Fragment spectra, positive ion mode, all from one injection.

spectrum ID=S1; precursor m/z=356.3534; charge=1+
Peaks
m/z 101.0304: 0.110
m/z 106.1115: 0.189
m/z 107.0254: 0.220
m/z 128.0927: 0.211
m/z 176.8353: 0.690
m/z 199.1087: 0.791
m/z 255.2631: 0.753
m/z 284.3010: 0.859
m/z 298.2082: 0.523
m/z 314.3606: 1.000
Best ion formula, uncertain: C22H46NO2+. tR 17.5 min.

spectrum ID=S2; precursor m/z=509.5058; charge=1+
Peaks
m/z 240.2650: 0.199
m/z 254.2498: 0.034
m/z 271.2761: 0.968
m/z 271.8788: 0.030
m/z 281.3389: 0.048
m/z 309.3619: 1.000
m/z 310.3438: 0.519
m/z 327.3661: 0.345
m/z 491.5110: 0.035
The ion is C32H65N2O2+. This scan alone may not settle the call. tR 17.7 min.

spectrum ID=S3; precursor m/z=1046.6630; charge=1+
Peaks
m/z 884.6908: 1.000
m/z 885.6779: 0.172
Best ion formula, uncertain: C52H97NNaO18+. This ion alone may not settle the call. tR 17.9 min.

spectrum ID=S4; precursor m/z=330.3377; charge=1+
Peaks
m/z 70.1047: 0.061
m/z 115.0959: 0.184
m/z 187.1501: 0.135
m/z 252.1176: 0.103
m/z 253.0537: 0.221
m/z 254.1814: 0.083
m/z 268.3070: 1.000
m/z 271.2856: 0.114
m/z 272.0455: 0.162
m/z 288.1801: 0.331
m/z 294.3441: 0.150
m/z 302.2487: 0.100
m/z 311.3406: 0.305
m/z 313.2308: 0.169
Best ion formula, uncertain: C20H44NO2+. Much of the strong signal is not assigned to this ion. tR 17.4 min.

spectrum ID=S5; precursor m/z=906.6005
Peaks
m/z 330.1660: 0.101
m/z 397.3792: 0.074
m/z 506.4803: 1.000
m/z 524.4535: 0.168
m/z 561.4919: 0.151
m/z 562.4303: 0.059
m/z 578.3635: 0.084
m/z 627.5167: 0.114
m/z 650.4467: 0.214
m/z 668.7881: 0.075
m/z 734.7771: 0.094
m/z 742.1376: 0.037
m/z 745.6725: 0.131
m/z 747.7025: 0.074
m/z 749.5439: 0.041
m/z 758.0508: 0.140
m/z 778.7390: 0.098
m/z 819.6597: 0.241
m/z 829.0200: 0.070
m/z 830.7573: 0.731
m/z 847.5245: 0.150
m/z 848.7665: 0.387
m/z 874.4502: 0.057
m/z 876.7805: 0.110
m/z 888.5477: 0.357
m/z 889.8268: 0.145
Best ion formula, uncertain: C47H87NO13P+. The selected precursor is its M+2 isotope peak. tR 17.3 min.

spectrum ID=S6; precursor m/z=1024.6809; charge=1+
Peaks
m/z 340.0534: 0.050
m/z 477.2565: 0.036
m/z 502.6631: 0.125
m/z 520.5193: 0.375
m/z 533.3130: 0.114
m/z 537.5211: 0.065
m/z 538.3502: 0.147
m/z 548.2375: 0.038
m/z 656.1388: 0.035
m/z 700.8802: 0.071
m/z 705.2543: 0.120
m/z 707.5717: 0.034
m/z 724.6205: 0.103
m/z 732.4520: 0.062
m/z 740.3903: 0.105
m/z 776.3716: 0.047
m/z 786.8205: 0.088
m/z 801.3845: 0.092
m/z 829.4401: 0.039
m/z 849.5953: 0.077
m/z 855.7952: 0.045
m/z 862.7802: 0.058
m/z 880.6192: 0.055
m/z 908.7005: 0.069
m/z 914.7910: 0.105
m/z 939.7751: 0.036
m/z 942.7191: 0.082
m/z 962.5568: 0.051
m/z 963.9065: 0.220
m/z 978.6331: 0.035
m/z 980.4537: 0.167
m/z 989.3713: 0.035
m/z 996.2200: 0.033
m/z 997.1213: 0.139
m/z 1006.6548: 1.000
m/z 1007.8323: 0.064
Best ion formula, uncertain: C52H98NO18+. Much of the strong signal is not assigned to this ion. tR 17.9 min.

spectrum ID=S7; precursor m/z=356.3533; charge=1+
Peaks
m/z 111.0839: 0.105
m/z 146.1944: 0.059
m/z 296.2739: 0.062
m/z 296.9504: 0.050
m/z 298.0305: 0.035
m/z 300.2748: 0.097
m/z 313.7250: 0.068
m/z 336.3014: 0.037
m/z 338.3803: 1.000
Best ion formula, uncertain: C22H46NO2+. Much of the strong signal is not assigned to this ion. tR 17.9 min.

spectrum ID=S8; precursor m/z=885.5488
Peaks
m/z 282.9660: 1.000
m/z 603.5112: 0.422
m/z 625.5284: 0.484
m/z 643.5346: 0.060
Best ion formula, uncertain: C47H82O13P+. tR 17.2 min.

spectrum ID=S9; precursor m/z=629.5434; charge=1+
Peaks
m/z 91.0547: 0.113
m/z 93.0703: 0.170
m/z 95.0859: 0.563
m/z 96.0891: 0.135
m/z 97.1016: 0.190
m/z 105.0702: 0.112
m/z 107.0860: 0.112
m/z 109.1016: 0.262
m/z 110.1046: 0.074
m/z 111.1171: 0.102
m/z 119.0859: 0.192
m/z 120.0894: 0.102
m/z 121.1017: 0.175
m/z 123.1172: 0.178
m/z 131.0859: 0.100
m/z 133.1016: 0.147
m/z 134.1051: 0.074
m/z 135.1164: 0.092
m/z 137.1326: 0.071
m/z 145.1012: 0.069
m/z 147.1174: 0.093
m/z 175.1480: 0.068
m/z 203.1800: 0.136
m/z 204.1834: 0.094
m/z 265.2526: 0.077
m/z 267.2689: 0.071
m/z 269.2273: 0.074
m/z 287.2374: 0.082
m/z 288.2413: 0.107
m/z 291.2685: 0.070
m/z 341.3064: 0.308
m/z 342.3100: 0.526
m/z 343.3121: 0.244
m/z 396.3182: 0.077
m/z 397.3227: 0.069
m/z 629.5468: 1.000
By mass alone: 147.1174 C11H15+, 137.1326 C10H17+, 133.1016 C10H13+, 131.0859 C10H11+, 123.1172 C9H15+, 121.1017 C9H13+, 119.0859 C9H11+, 111.1171 C8H15+, 109.1016 C8H13+, 107.0860 C8H11+, 105.0702 C8H9+, 97.1016 C7H13+, 95.0859 C7H11+, 93.0703 C7H9+, 91.0547 C7H7+. Possible markers: 91.0547 (benzyl or tropylium). tR 17.3 min.

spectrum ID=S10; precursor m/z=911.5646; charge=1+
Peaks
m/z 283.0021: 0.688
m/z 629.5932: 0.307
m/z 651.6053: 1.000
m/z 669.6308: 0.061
Best ion formula, uncertain: C49H84O13P+. This scan alone may not settle the call. tR 17.9 min.

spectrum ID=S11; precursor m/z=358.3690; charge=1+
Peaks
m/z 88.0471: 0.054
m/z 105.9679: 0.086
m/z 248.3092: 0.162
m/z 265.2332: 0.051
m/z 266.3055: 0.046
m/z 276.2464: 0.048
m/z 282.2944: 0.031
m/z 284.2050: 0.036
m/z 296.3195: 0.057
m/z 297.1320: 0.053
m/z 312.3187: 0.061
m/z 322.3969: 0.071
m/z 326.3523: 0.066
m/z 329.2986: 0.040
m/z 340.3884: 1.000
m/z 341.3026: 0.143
Best ion formula, uncertain: C22H48NO2+. tR 17.4 min.

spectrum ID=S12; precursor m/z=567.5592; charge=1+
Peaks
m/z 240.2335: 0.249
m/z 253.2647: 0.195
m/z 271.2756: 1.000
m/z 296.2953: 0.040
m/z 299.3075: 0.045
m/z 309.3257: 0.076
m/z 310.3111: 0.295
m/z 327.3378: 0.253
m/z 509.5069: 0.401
Formula candidates: C34H71N4O2+ (score 0.50, explains 77%). If right, neutral C34H70N4O2, [M+H]+. If C34H71N4O2+: fragment formulas: 509.5069 C32H65N2O2+, 327.3378 C20H43N2O+, 310.3111 C20H40NO+, 299.3075 C18H39N2O+, 296.2953 C19H38NO+, 271.2756 C16H35N2O+, 253.2647 C16H33N2+, 240.2335 C15H30NO+. tR 17.7 min.

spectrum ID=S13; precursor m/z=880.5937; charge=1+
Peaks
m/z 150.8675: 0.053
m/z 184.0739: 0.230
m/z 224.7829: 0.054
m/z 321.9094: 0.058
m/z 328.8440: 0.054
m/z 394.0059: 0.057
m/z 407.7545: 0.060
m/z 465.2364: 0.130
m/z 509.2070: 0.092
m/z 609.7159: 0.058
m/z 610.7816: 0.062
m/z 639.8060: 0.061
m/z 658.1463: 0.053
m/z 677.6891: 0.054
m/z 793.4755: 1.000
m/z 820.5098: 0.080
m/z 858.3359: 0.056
Best ion formula, uncertain: C45H87NO13P+. This scan alone may not settle the call. tR 17.5 min.

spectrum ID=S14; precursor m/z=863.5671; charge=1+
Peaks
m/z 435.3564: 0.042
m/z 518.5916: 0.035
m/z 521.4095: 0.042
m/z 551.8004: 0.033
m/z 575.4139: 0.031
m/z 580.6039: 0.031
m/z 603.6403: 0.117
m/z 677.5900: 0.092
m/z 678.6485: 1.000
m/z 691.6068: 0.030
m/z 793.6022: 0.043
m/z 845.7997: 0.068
Best ion formula, uncertain: C45H84O13P+. This ion alone may not settle the call. Much of the strong signal is not assigned to this ion. tR 17.2 min.

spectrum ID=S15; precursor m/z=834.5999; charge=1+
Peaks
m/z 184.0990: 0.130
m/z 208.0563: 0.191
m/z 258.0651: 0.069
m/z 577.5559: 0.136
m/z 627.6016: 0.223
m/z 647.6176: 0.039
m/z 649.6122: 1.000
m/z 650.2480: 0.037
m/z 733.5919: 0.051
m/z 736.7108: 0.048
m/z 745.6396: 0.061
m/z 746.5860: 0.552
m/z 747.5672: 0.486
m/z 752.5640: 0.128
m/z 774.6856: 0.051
Best ion formula, uncertain: C48H85NO8P+. This scan alone may not settle the call. tR 17.6 min.

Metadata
Source: Homo sapiens
Instrument: LTQ Orbitrap Velos
Study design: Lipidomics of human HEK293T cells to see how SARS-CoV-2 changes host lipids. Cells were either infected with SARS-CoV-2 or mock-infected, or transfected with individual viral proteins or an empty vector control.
Run details: strain: HEK293T; material: cells; treatment: viral protein S plasmid; time: 48 h
Project: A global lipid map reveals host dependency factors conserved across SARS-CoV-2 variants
